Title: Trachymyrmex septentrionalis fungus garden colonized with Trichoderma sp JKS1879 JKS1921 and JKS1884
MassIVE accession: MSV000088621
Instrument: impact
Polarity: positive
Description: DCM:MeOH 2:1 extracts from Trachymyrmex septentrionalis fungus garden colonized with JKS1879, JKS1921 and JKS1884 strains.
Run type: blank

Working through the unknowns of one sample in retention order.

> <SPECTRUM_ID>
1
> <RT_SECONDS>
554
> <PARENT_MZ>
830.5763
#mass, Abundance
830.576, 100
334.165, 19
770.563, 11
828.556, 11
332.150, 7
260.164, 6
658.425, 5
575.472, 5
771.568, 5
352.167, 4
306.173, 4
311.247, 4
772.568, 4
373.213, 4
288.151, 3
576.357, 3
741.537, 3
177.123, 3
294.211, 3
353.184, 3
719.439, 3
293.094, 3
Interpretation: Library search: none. Formula: undetermined. Mass differences fit C2H4O2 to 770.563.

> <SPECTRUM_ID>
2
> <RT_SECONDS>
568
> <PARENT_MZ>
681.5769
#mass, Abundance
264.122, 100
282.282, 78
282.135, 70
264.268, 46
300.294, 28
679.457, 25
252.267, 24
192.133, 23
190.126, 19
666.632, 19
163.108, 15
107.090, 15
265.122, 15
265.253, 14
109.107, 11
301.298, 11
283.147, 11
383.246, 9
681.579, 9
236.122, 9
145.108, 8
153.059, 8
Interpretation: Best ion formula, uncertain: C40H77N2O6+.

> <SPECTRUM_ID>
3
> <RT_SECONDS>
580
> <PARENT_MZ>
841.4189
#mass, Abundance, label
563.231, 100, C32H35O9+
107.056, 53, 
619.293, 51, C36H43O9+
564.237, 43, 
620.290, 25, C32H44O12+•
219.179, 19, 
471.242, 16, 
415.171, 15, C30H23O2+
163.116, 15, 
149.065, 14, 
205.126, 13, 
675.345, 10, C36H51O12+ (loss of C13H10)
676.357, 10, 
159.080, 9, C11H11O+
415.115, 9, 
201.093, 9, C13H13O2+
293.099, 9, C22H13O+
367.131, 8, 
565.232, 7, C28H37O12+
267.121, 7, 
677.369, 7, 
213.082, 6, 
Interpretation: [M+H]+ of C49H60O12; best candidate, uncertain: CC(C)(C)c1cc(CCC(=O)OCC(COC(=O)CCc2ccc(O)cc2)(COC(=O)CCc2ccc(O)cc2)COC(=O)CCc2ccc(O)cc2)cc(C(C)(C)C)c1O. (p = 0.58).
Structure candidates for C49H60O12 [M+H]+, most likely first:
58% CC(C)(C)c1cc(CCC(=O)OCC(COC(=O)CCc2ccc(O)cc2)(COC(=O)CCc2ccc(O)cc2)COC(=O)CCc2ccc(O)cc2)cc(C(C)(C)C)c1O
42% not listed

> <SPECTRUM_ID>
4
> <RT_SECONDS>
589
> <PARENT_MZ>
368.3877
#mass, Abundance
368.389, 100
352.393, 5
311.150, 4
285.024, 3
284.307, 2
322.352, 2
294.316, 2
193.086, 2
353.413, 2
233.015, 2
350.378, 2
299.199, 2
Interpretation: Best ion formula, uncertain: C24H50NO+.

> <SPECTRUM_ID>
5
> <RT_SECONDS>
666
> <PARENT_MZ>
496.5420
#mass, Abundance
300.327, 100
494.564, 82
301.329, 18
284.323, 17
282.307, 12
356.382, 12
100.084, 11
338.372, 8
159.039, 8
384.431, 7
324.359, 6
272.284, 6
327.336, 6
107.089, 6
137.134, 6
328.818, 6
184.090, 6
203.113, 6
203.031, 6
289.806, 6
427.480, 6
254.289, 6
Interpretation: Best ion formula, uncertain: C33H70NO+. This scan alone may not settle the call.

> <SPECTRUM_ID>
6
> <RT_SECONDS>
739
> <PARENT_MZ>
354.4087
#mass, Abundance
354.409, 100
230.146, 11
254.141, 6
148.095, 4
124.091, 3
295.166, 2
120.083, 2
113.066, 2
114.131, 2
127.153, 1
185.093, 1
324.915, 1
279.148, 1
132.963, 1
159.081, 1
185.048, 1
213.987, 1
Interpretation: Best ion formula, uncertain: C24H52N+.
